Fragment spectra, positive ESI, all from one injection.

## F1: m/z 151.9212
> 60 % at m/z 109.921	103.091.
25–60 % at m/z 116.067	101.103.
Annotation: Likely inorganic or metal-containing ion. This scan alone may not settle the call. Estimated probability 0.61. Retention time: 0.4 min. CE 15.

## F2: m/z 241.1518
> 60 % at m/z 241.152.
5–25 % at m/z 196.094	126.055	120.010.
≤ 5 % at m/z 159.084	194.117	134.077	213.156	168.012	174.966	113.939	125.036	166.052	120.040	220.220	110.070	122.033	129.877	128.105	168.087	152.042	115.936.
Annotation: Neutral losses: CO to 213.156, C2H7N to 196.094. Retention time: 0.8 min. CE 15.

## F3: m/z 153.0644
> 60 % at m/z 136.039 [C7H6NO2+ (NH3 lost)].
25–60 % at m/z 153.064	110.061 [C6H8NO+ (HNCO lost)]	107.035	106.028 [C6H4NO+ (CH5NO lost)]	136.012.
5–25 % at m/z 114.061	101.082	129.058	108.041.
Annotation: [M+H]+ of C7H8N2O2; best candidate, uncertain: N1-Methyl-2-pyridone-5-carboxamide, Cn1cc(C(N)=O)ccc1=O. Class: Pyridines and derivatives. This scan alone may not settle the call. Estimated probability 0.68. Retention time: 1.2 min. CE 15.
Ranked candidates for C7H8N2O2 [M+H]+: N1-Methyl-2-pyridone-5-carboxamide, Cn1cc(C(N)=O)ccc1=O: 0.68; N1-Methyl-4-pyridone-3-carboxamide, Cn1ccc(=O)c(C(N)=O)c1: 0.06; other: 0.26

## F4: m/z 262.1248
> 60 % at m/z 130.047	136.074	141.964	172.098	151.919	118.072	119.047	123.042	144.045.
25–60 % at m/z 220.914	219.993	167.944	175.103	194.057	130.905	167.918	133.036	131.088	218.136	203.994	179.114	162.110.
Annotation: Neutral losses: CO2 to 218.136. Retention time: 1.3 min. CE 15.

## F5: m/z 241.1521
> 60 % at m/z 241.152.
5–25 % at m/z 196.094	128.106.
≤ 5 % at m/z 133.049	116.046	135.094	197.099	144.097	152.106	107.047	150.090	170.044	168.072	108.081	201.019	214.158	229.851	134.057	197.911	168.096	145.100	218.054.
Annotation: Neutral losses: C2H7N to 196.094. Retention time: 1.3 min. CE 15.

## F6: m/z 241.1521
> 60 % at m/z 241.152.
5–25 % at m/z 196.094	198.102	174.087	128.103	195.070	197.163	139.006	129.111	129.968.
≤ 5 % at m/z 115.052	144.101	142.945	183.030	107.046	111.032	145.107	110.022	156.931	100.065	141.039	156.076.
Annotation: Neutral losses: CO2 to 197.163, C2H7N to 196.094. Retention time: 1.6 min. CE 15.

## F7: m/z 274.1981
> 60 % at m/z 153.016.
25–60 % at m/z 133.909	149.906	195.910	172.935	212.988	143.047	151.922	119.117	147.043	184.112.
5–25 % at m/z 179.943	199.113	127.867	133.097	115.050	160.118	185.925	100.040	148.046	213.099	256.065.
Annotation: Unassigned. Retention time: 3.9 min. CE 15.

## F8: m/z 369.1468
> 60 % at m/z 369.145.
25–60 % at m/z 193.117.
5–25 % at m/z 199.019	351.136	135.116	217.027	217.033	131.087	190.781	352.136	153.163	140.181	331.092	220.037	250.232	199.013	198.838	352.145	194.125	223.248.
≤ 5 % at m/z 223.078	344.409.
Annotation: Neutral losses: H2O to 351.136, C6H8O6 to 193.117. Fragments with one fitting formula: 153.163 C11H21+. Ranked ion formulas (unconfirmed): C17H25N2O5S+ (score 0.25, explains 62%). Retention time: 4.1 min. CE 15.

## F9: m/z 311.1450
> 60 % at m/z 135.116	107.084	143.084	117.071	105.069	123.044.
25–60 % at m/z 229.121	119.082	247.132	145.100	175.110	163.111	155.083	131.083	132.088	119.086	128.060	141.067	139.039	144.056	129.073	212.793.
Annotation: Neutral losses: C6H12O6 to 131.083. Fragments with one fitting formula: 119.086 C9H11+, 117.071 C9H9+. Ranked ion formulas (unconfirmed): C14H24NaO6+ (score 0.08, explains 96%). Retention time: 4.7 min. CE 15.

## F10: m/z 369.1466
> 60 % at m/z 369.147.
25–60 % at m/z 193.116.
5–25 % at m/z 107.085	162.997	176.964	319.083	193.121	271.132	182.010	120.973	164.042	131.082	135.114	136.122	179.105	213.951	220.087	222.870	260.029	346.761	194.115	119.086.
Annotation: Neutral losses: C6H8O6 to 193.116. Fragments with one fitting formula: 119.086 C9H11+. Retention time: 4.9 min. CE 15.

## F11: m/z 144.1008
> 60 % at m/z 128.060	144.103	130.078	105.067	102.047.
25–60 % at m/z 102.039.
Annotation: Composition C7H14NO2+; not identified further. This scan alone may not settle the call. Much of the strong signal is not assigned to this ion. The spectrum may be mixed. Retention time: 5.6 min. CE 15.

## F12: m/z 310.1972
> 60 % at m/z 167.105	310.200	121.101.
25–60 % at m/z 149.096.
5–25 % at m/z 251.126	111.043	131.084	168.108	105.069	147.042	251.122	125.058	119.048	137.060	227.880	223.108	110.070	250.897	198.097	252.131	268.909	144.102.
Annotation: Neutral losses: C3H9N to 251.126. Retention time: 6.0 min. CE 15.

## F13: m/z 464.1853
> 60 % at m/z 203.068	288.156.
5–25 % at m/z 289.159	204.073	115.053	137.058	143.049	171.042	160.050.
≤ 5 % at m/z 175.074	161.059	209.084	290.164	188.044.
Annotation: Neutral losses: C6H8O6 to 288.156. Ranked ion formulas (unconfirmed): C22H30N3O6S+ (score 0.28, explains 95%). Retention time: 6.2 min. CE 15.

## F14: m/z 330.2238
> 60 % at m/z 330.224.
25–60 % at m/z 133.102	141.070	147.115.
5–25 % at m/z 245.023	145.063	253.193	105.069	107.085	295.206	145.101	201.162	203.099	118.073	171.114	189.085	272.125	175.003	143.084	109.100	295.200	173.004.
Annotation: Fragments with one fitting formula: 133.102 C10H13+. Retention time: 6.3 min. CE 15.

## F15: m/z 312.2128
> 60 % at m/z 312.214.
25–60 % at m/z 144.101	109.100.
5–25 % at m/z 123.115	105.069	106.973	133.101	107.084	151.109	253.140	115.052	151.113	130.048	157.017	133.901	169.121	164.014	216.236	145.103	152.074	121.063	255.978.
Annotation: Neutral losses: C3H9N to 253.140. Fragments with one fitting formula: 151.113 C10H15O+. Retention time: 6.4 min. CE 15.

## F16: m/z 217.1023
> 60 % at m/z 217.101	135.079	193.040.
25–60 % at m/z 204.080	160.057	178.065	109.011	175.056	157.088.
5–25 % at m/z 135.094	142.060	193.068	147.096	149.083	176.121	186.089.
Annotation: Neutral losses: C3H6 to 175.056. Fragments with one fitting formula: 142.060 C5H8N3O2+. Retention time: 9.5 min. CE 15.

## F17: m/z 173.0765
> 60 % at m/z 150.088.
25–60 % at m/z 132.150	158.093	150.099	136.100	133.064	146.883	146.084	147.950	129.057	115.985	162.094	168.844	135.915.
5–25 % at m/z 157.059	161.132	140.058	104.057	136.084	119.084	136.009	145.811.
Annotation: Not annotated. Retention time: 9.9 min. CE 15.

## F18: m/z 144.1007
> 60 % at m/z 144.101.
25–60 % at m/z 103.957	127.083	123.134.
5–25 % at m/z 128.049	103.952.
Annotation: Best ion formula, uncertain: C7H14NO2+. This scan alone may not settle the call. Much of the strong signal is not assigned to this ion. Retention time: 10.0 min. CE 15.

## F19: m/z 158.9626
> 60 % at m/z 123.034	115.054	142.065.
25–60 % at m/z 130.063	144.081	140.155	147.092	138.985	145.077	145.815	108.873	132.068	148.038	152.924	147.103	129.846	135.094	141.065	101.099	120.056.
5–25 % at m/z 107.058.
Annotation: No confident match or formula. Retention time: 10.1 min. CE 15.

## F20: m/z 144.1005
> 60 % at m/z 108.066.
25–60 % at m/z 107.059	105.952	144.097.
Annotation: Best ion formula, uncertain: C7H14NO2+. This scan alone may not settle the call. Much of the strong signal is not assigned to this ion. Retention time: 10.8 min. CE 15.

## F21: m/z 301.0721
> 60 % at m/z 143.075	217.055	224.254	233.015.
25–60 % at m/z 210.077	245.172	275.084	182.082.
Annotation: Best ion formula, uncertain: C18H15NaOP+. Another ion of the same compound would help confirm this. Much of the strong signal is not assigned to this ion. The spectrum may be mixed. Retention time: 11.3 min. CE 15.

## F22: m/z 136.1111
> 60 % at m/z 121.088	120.080 [C8H10N+ (CH4 lost)].
25–60 % at m/z 123.081	133.082.
Annotation: Best ion formula, uncertain: C9H14N+. Estimated probability 0.51. The spectrum may be mixed. Retention time: 11.9 min. CE 15.

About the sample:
Mass spectrometer: Waters SYNAPT G2-S
